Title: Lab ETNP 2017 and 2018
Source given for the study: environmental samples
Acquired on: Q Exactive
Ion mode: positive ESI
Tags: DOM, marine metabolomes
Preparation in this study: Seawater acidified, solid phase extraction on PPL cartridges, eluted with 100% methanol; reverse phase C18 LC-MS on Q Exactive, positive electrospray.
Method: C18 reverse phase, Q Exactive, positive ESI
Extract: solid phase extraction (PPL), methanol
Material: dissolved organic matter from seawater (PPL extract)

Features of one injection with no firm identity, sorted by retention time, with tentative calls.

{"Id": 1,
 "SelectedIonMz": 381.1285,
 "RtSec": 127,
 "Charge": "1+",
 "peakList": [[83.0492,150,"C5H7O+"],[85.0285,131,"C4H5O2+"],[95.0492,155,"C6H7O+"],[97.0284,133,"C5H5O2+"],[97.0648,109,"C6H9O+"],[98.0604,119,"C5H8NO+"],[99.0441,157,"C5H7O2+"],[111.0443,121,"C6H7O2+"],[113.0599,120,"C6H9O2+"],[124.0758,114,"C7H10NO+"],[141.0549,141,"C7H9O3+"],[152.0707,108,"C8H10NO2+"],[163.0757,147,"C10H11O2+"],[168.0663,116,"C8H10NO3+"],[171.0805,118,"C12H11O+"],[176.0918,127,"C7H14NO4+"],[215.1073,132,"C14H15O2+"],[317.1104,275,"C13H19NO8+•"],[317.1483,137],[318.0985,113,"C16H16NO6+ (CH5NO2 lost)"],[319.1281,151,"C16H19N2O5+ (CH2O3 lost)"],[335.1221,247],[345.1049,312],[363.1132,711],[363.1607,389],[364.1043,188,"C17H18NO8+ (NH3 lost)"],[364.1455,117],[381.1275,1000,"C17H21N2O8+ precursor"]]}
Interpretation: Ion formula probably C17H21N2O8+. A better scan would help confirm this.

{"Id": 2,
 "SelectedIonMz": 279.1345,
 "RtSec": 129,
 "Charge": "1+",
 "peakList": [[83.0493,16,"C5H7O+"],[95.0492,21,"C6H7O+"],[101.0598,19,"C5H9O2+"],[111.0441,15,"C6H7O2+"],[127.0390,15,"C6H7O3+"],[146.0599,15,"C9H8NO+"],[149.0237,16,"C8H5O3+"],[170.0815,22,"C8H12NO3+"],[173.0965,17,"C12H13O+"],[188.1073,18,"C12H14NO+ (C2H5NO3 lost)"],[190.1232,15,"C12H16NO+ (C2H3NO3 lost)"],[201.0465,15],[202.1079,12,"C9H16NO4+ (C5H3N lost)"],[216.1021,80,"C13H14NO2+ (CH5NO2 lost)"],[217.1344,23,"C13H17N2O+ (CH2O3 lost)"],[218.1178,17,"C13H16NO2+ (CH3NO2 lost)"],[219.0573,212],[219.1137,22,"C12H15N2O2+ (C2H4O2 lost)"],[233.1311,37],[234.1126,41,"C13H16NO3+ (CH3NO lost)"],[235.1433,19,"C13H19N2O2+ (CO2 lost)"],[243.1134,19,"C14H15N2O2+ (2 H2O lost)"],[244.0967,22,"C14H14NO3+ (H2O + NH3 lost)"],[261.0884,36],[261.1237,145,"C14H17N2O3+ (H2O lost)"],[261.1593,21],[262.1073,102,"C14H16NO4+ (NH3 lost)"],[279.1355,1000,"C14H19N2O4+ precursor"]]}
Interpretation: Ion formula probably C14H19N2O4+. Another ion of the same compound would help confirm this.

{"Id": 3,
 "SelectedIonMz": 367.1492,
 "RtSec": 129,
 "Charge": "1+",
 "peakList": [[83.0495,54,"C5H7O+"],[85.0286,74,"C4H5O2+"],[95.0492,57,"C6H7O+"],[99.0443,65,"C5H7O2+"],[109.0653,59,"C7H9O+"],[110.0604,53,"C6H8NO+"],[111.0443,94,"C6H7O2+"],[113.0597,54,"C6H9O2+"],[135.0807,47,"C9H11O+"],[136.0758,47,"C8H10NO+"],[173.0962,55,"C12H13O+"],[213.0908,46,"C14H13O2+"],[257.0820,51,"C15H13O4+"],[285.1141,57],[303.0943,79],[303.1313,97,"C13H21NO7+•"],[305.1149,48],[321.1059,81],[321.1442,64,"C16H21N2O5+ (CH2O2 lost)"],[331.0877,46],[331.1254,96],[332.1142,55,"C17H18NO6+ (H2O + NH3 lost)"],[335.1228,68,"C16H19N2O6+ (CH4O lost)"],[349.1007,184],[349.1397,329,"C17H21N2O6+ (H2O lost)"],[349.1776,75],[350.1312,72],[367.1509,1000,"C17H23N2O7+ precursor"]]}
Interpretation: Ion formula C17H23N2O7+; adduct and structure open. A better scan would help confirm this.

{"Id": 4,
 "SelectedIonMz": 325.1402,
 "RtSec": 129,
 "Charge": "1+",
 "peakList": [[81.0337,79,"C5H5O+"],[109.0648,29,"C7H9O+"],[110.0603,30,"C6H8NO+"],[122.0714,33],[123.0795,41,"C8H11O+"],[124.0758,37,"C7H10NO+"],[163.0425,44],[163.0754,27,"C10H11O2+"],[173.0961,40,"C12H13O+"],[218.1180,31,"C13H16NO2+"],[229.0970,32,"C13H13N2O2+ (C2H8O4 lost)"],[231.1140,50],[247.1097,74],[261.1246,80,"C14H17N2O3+ (CH2O2 + H2O lost)"],[262.1077,38,"C14H16NO4+ (CH5NO2 lost)"],[263.1410,49],[265.1198,33],[275.1027,102,"C14H15N2O4+ (CH6O2 lost)"],[279.1344,65,"C14H19N2O4+ (CH2O2 lost)"],[280.1187,27,"C14H18NO5+ (CH3NO lost)"],[289.1185,111,"C15H17N2O4+ (2 H2O lost)"],[290.1035,47,"C15H16NO5+ (H2O + NH3 lost)"],[293.1140,44,"C14H17N2O5+ (CH4O lost)"],[307.0919,52],[307.1289,479,"C15H19N2O5+ (H2O lost)"],[307.1664,38],[308.1137,66,"C15H18NO6+ (NH3 lost)"],[325.1404,1000,"C15H21N2O6+ precursor"]]}
Interpretation: C15H21N2O6+; most likely C15H20N2O6 as [M+H]+. No structure assigned.

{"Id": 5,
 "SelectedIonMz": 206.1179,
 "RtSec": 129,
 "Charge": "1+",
 "peakList": [[113.0595,15,"C6H9O2+ (C6H7N lost)"],[131.0729,10],[132.0809,9,"C9H10N+ (C3H6O2 lost)"],[134.0962,12,"C9H12N+ (C3H4O2 lost)"],[145.0884,38],[146.0598,9,"C9H8NO+ (C3H8O lost)"],[146.0959,10,"C10H12N+ (C2H4O2 lost)"],[148.0762,8,"C9H10NO+ (C3H6O lost)"],[160.0757,21,"C10H10NO+ (C2H6O lost)"],[160.1120,94,"C11H14N+ (CH2O2 lost)"],[162.0912,10,"C10H12NO+ (C2H4O lost)"],[162.1273,10,"C11H16N+ (CO2 lost)"],[164.0701,10,"C9H10NO2+ (C3H6 lost)"],[164.1070,10,"C10H14NO+ (C2H2O lost)"],[178.1221,9,"C11H16NO+ (CO lost)"],[188.0706,153],[188.1067,199,"C12H14NO+ (H2O lost)"],[188.1432,33],[189.1013,17],[206.1174,1000,"C12H16NO2+ precursor"]]}
Interpretation: C12H16NO2+; most likely C12H15NO2 as [M+H]+. No structure assigned.

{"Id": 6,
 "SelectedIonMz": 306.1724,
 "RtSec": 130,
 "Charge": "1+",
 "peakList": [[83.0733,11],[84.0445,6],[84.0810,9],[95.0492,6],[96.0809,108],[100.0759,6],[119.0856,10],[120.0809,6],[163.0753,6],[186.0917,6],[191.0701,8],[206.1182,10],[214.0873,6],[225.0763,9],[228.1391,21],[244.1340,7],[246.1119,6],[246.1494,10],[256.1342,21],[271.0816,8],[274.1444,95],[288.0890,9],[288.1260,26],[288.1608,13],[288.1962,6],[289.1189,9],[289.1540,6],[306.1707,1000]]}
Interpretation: Precursor loses H2O to 288.1608. Fragments with one fitting formula: 120.0809 C8H10N+, 119.0856 C9H11+, 100.0759 C5H10NO+, 96.0809 C6H10N+, 95.0492 C6H7O+, 84.0810 C5H10N+, 84.0445 C4H6NO+.

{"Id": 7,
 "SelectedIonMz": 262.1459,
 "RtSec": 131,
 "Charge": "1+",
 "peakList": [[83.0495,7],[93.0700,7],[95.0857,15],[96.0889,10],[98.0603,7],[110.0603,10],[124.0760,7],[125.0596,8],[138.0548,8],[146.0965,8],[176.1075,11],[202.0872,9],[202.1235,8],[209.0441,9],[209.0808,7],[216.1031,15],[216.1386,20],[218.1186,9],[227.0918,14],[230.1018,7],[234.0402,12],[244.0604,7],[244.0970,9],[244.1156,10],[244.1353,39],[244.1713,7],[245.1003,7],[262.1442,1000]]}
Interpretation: Precursor loses H2O to 244.1353, C2H6O to 216.1031. Fragments with one fitting formula: 124.0760 C7H10NO+, 110.0603 C6H8NO+, 98.0603 C5H8NO+, 95.0857 C7H11+, 93.0700 C7H9+, 83.0495 C5H7O+.

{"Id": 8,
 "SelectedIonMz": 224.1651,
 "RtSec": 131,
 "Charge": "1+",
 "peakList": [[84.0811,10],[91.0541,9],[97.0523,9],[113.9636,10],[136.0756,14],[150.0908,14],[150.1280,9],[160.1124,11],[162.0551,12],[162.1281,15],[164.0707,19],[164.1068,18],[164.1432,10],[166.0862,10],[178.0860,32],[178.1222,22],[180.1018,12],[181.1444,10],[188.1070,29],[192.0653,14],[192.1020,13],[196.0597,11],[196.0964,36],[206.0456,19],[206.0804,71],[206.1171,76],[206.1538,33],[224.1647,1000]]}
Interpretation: Ion formula probably C13H22NO2+.

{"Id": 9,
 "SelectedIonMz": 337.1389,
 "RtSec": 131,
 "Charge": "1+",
 "peakList": [[83.0494,14,"C5H7O+"],[85.0285,19,"C4H5O2+"],[99.0441,16,"C5H7O2+"],[111.0441,17,"C6H7O2+"],[113.0598,15,"C6H9O2+"],[124.0759,13,"C7H10NO+"],[131.0858,12,"C10H11+"],[241.0974,12,"C14H13N2O2+ (C2H8O4 lost)"],[246.0973,24,"C10H16NO6+ (C6H5N lost)"],[247.1087,21,"C13H15N2O3+ (C3H6O3 lost)"],[247.1450,11,"C14H19N2O2+ (C2H2O4 lost)"],[259.1100,18],[273.1241,33,"C15H17N2O3+ (CH2O2 + H2O lost)"],[274.1073,21,"C15H16NO4+ (CH5NO2 lost)"],[275.1392,44,"C15H19N2O3+ (CH2O3 lost)"],[277.1186,18,"C14H17N2O4+ (C2H4O2 lost)"],[283.1079,13,"C16H15N2O3+ (3 H2O lost)"],[291.0957,13],[291.1333,51,"C15H19N2O4+ (CH2O2 lost)"],[293.1494,28,"C15H21N2O4+ (CO2 lost)"],[301.1182,109,"C16H17N2O4+ (2 H2O lost)"],[302.1031,13,"C16H16NO5+ (H2O + NH3 lost)"],[305.1131,22,"C15H17N2O5+ (CH4O lost)"],[319.0924,37],[319.1288,279,"C16H19N2O5+ (H2O lost)"],[319.1650,21],[320.1137,28,"C16H18NO6+ (NH3 lost)"],[337.1398,1000,"C16H21N2O6+ precursor"]]}
Interpretation: C16H21N2O6+; most likely C16H20N2O6 as [M+H]+. No structure assigned.

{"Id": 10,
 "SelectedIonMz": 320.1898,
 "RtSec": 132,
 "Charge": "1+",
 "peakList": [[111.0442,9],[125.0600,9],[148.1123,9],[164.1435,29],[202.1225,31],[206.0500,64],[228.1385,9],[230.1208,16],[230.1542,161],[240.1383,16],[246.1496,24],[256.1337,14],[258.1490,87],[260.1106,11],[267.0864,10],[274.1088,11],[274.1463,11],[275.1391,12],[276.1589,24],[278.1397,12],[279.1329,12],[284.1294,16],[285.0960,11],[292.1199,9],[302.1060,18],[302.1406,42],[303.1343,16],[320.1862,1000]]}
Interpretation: Probably not a sample metabolite as such: calcium adduct ion, CaC14H33N2OCl+.

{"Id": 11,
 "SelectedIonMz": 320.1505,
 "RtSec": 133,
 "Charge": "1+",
 "peakList": [[95.0492,19,"C6H7O+"],[110.0600,20,"C6H8NO+"],[162.1273,17,"C11H16N+"],[164.1436,50,"C11H18N+"],[192.0289,28,"C9H6NO4+"],[202.1228,33,"C13H16NO+"],[206.0503,117],[208.1333,25,"C12H18NO2+"],[230.1179,24,"C14H16NO2+ (C3H6O3 lost)"],[230.1541,227,"C15H20NO+ (C2H2O4 lost)"],[240.1380,22,"C16H18NO+ (CH4O4 lost)"],[246.1481,34,"C15H20NO2+ (C2H2O3 lost)"],[256.1334,23,"C16H18NO2+ (CH2O2 + H2O lost)"],[258.1491,94,"C16H20NO2+ (CH2O3 lost)"],[260.1113,25],[267.0870,21],[274.1458,20],[275.1387,19],[276.1610,45],[278.1384,22,"C15H20NO4+ (C2H2O lost)"],[279.1346,31],[284.1288,18,"C17H18NO3+ (2 H2O lost)"],[285.0955,20],[302.1095,19],[302.1413,67],[302.1758,21],[303.1347,28],[320.1502,1000,"C17H22NO5+ precursor"]]}
Interpretation: Ion formula probably C17H22NO5+.

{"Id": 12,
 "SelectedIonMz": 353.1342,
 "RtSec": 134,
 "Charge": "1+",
 "peakList": [[83.0494,69,"C5H7O+"],[85.0287,91,"C4H5O2+"],[95.0495,69,"C6H7O+"],[97.0286,66,"C5H5O2+"],[99.0442,84,"C5H7O2+"],[111.0443,71,"C6H7O2+"],[113.0600,75,"C6H9O2+"],[124.0760,75,"C7H10NO+"],[160.0971,165,"C7H14NO3+"],[161.0995,152],[175.1140,79],[201.0910,89,"C13H13O2+"],[246.1139,68],[261.1161,79],[271.0982,78],[275.1015,70],[289.1141,146],[290.1028,77,"C15H16NO5+ (CH5NO2 lost)"],[291.1339,80,"C15H19N2O4+ (CH2O3 lost)"],[293.1127,97,"C14H17N2O5+ (C2H4O2 lost)"],[307.1279,207,"C15H19N2O5+ (CH2O2 lost)"],[309.1455,76,"C15H21N2O5+ (CO2 lost)"],[317.1100,126],[321.1101,81],[335.1239,538,"C16H19N2O6+ (H2O lost)"],[335.1606,236],[336.1102,112],[353.1344,1000,"C16H21N2O7+ precursor"]]}
Interpretation: Ion formula probably C16H21N2O7+.

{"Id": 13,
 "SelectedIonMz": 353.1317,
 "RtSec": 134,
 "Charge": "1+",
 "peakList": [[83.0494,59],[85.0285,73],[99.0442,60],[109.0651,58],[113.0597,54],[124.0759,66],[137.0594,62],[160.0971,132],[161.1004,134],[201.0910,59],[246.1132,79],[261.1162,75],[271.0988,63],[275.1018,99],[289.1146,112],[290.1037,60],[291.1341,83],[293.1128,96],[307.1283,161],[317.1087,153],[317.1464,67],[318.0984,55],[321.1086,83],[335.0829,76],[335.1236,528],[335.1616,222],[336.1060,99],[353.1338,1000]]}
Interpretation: Reads as metal adduct ion.

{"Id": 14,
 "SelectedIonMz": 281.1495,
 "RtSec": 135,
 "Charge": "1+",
 "peakList": [[96.0809,13,"C6H10N+"],[124.0758,64,"C7H10NO+"],[136.0619,12],[147.0809,12,"C10H11O+"],[176.1071,24,"C11H14NO+"],[177.1033,12,"C10H13N2O+"],[179.1187,12,"C10H15N2O+"],[193.1341,25,"C11H17N2O+ (C3H4O3 lost)"],[194.1179,13,"C11H16NO2+ (C3H5NO2 lost)"],[195.1133,16,"C10H15N2O2+ (C4H6O2 lost)"],[207.1154,12],[208.1342,15,"C12H18NO2+ (C2H3NO2 lost)"],[217.1353,25],[218.1171,12,"C13H16NO2+ (CH5NO2 lost)"],[219.1503,17],[220.1333,25,"C13H18NO2+ (CH3NO2 lost)"],[221.1300,15],[227.1188,13,"C14H15N2O+ (3 H2O lost)"],[235.1089,11],[235.1455,24],[237.1231,16,"C12H17N2O3+ (C2H4O lost)"],[245.1290,193,"C14H17N2O2+ (2 H2O lost)"],[246.1125,13,"C14H16NO3+ (H2O + NH3 lost)"],[249.1235,12,"C13H17N2O3+ (CH4O lost)"],[263.1052,30],[263.1393,246,"C14H19N2O3+ (H2O lost)"],[264.1240,22,"C14H18NO4+ (NH3 lost)"],[281.1505,1000,"C14H21N2O4+ precursor"]]}
Interpretation: Ion formula C14H21N2O4+; adduct and structure open. A better scan would help confirm this.

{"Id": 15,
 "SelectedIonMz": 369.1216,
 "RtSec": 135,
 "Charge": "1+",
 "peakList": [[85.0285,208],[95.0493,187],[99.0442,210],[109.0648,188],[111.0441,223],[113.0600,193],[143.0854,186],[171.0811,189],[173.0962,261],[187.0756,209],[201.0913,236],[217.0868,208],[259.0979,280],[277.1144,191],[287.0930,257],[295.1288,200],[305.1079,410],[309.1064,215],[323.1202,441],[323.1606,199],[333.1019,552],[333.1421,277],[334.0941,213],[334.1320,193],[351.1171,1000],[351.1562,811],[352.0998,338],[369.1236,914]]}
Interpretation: Fragments with one fitting formula: 143.0854 C11H11+, 113.0600 C6H9O2+, 111.0441 C6H7O2+, 109.0648 C7H9O+, 99.0442 C5H7O2+, 95.0493 C6H7O+, 85.0285 C4H5O2+.

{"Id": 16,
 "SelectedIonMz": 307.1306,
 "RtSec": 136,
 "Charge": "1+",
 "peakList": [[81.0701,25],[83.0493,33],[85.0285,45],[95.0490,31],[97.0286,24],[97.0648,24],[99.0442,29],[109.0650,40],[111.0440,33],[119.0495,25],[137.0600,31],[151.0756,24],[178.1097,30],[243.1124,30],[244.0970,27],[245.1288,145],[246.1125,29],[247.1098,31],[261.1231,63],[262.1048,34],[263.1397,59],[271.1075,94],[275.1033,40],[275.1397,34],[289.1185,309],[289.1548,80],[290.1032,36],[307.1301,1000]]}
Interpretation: Precursor loses NH3 to 290.1032, CO2 to 263.1397, C2H4O2 to 247.1098. Fragments with one fitting formula: 111.0440 C6H7O2+, 109.0650 C7H9O+, 99.0442 C5H7O2+, 97.0648 C6H9O+, 97.0286 C5H5O2+, 95.0490 C6H7O+, 85.0285 C4H5O2+, 83.0493 C5H7O+, 81.0701 C6H9+.

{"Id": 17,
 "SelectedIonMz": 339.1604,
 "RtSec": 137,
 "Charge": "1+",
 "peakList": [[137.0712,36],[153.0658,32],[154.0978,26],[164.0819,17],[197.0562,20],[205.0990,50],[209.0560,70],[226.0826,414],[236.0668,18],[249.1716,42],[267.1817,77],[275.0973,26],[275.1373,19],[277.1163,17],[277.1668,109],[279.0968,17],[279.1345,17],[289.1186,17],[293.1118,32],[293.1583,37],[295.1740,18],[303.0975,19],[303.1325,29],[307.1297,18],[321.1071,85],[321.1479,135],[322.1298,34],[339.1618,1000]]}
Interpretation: Fragments with one fitting formula: 154.0978 C7H12N3O+, 137.0712 C7H9N2O+.

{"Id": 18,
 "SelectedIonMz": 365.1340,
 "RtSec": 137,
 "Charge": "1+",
 "peakList": [[95.0492,74,"C6H7O+"],[99.0442,65,"C5H7O2+"],[101.0599,49,"C5H9O2+"],[109.0648,66,"C7H9O+"],[110.0602,70,"C6H8NO+"],[111.0441,50,"C6H7O2+"],[124.0758,55,"C7H10NO+"],[125.0597,87,"C7H9O2+"],[145.1015,57],[175.0746,53,"C11H11O2+"],[185.0971,55,"C13H13O+"],[211.1118,67,"C15H15O+"],[227.1070,51,"C15H15O2+"],[257.1181,53,"C16H17O3+"],[273.1142,69],[301.1157,125,"C13H19NO7+•"],[302.1050,58],[303.1344,77,"C16H19N2O4+ (CH2O3 lost)"],[305.1122,96,"C15H17N2O5+ (C2H4O2 lost)"],[319.1273,183],[321.1462,75],[329.1091,109],[329.1458,55],[333.1070,52,"C16H17N2O6+ (CH4O lost)"],[347.1235,424,"C17H19N2O6+ (H2O lost)"],[347.1617,203],[348.1114,72],[365.1340,1000,"C17H21N2O7+ precursor"]]}
Interpretation: Ion formula probably C17H21N2O7+. Another ion of the same compound would help confirm this.

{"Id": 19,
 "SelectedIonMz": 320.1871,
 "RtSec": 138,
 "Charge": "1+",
 "peakList": [[102.0553,11,"C4H8NO2+"],[109.0649,11,"C7H9O+"],[110.0964,14,"C7H12N+"],[118.0865,22,"C5H12NO2+"],[162.1281,11,"C11H16N+"],[164.1435,12,"C11H18N+"],[168.0657,17,"C8H10NO3+"],[172.0605,14,"C7H10NO4+"],[202.1228,16,"C13H16NO+"],[204.1383,13,"C13H18NO+"],[206.0499,101],[208.1336,28,"C12H18NO2+"],[230.1545,68,"C15H20NO+ (C3H6O3 lost)"],[240.1381,15,"C16H18NO+ (C2H8O3 lost)"],[246.1484,27,"C15H20NO2+ (C3H6O2 lost)"],[250.1443,10,"C14H20NO3+ (C4H6O lost)"],[256.1338,31,"C16H18NO2+ (C2H8O2 lost)"],[258.1493,55,"C16H20NO2+ (C2H6O2 lost)"],[260.1289,11,"C15H18NO3+ (C3H8O lost)"],[274.1085,12],[278.1394,14,"C15H20NO4+ (C3H6 lost)"],[284.1291,41],[285.0969,13],[302.1052,16],[302.1401,111],[302.1765,26,"C18H24NO3+ (H2O lost)"],[303.1362,11],[320.1863,1000,"C18H26NO4+ precursor"]]}
Interpretation: Ion formula probably C18H26NO4+. A better scan would help confirm this.
